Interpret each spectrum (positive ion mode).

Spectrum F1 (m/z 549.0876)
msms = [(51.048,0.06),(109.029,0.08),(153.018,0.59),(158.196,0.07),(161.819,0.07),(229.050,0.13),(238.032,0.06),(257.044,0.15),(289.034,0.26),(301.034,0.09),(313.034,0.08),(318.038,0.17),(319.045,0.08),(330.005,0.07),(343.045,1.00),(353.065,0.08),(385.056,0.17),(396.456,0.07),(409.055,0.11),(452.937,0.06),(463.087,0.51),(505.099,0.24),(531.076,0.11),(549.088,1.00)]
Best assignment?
Tentative formulas, best first: C18H22N4O14P+ (score 0.08, explains 87%). Losses from the precursor: CO2 to 505.099. Fragments with one fitting formula: 109.029 C6H5O2+. Elutes at 587 s.

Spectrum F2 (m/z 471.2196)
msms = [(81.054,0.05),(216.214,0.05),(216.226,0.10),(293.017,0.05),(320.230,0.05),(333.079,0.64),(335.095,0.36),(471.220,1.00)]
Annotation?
Likely formula C21H36O10 ([M+Na]+, ion C21H36NaO10+). Elutes at 588 s.

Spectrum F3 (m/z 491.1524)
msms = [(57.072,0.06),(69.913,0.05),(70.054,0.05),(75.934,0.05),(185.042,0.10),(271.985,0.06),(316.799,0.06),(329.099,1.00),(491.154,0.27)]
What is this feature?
Best ion formula, uncertain: C22H28NaO11+. Elutes at 597 s.

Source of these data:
Species: Gossypium
Instrument: Q Exactive
Preparation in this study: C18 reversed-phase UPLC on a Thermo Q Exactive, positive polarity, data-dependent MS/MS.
Material: cotton leaves
Method: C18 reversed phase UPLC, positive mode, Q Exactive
Title: Massive Cotton pos gutcontent faeces
